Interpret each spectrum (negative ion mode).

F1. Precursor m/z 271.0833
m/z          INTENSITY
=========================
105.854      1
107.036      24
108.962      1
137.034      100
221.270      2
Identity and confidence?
Ion formula C13H11N4O3-; adduct and structure open.

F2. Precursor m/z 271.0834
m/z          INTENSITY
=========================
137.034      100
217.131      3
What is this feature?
Ion formula C13H11N4O3-; adduct and structure open. This scan alone may not settle the call.

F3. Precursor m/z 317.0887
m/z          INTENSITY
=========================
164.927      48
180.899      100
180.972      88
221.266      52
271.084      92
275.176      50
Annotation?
Tentative composition C14H13N4O5-. This scan alone may not settle the call. Some main peaks are unassigned, so the spectrum may be mixed.

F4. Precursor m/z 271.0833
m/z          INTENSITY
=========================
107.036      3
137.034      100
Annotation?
Ion formula C13H11N4O3-; adduct and structure open.

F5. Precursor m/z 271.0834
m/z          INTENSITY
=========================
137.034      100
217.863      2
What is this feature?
Ion formula C13H11N4O3-; adduct and structure open. This scan alone may not settle the call.

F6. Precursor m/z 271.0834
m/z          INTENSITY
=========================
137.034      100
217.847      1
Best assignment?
Ion formula C13H11N4O3-; adduct and structure open. This scan alone may not settle the call.

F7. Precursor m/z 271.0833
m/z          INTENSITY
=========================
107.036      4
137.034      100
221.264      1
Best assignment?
Ion formula C13H11N4O3-; adduct and structure open.

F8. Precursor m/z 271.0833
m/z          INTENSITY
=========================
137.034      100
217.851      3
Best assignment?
Ion formula C13H11N4O3-; adduct and structure open.

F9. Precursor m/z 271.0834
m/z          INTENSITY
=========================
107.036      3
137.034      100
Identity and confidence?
Ion formula C13H11N4O3-; adduct and structure open.

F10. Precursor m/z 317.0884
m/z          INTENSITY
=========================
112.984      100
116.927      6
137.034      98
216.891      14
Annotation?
Tentative composition C14H13N4O5-. Some main peaks are unassigned, so the spectrum may be mixed.

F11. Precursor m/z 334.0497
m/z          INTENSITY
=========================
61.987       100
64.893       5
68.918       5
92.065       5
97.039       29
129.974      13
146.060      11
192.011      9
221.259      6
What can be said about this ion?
Ion formula C14H12N3O5S-; adduct and structure open.

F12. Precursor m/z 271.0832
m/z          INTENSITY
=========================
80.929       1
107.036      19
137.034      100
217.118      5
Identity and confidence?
Ion formula C13H11N4O3-; adduct and structure open.

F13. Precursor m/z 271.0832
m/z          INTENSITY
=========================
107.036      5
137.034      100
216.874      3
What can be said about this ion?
Ion formula C13H11N4O3-; adduct and structure open.

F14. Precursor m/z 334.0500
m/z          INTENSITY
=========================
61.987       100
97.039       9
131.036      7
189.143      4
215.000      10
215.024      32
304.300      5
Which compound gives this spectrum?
Ion formula C14H12N3O5S-; adduct and structure open. This scan alone may not settle the call.

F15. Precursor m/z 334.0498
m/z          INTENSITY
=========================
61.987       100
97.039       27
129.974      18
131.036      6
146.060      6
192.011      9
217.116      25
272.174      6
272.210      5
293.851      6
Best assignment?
Ion formula C14H12N3O5S-; adduct and structure open.
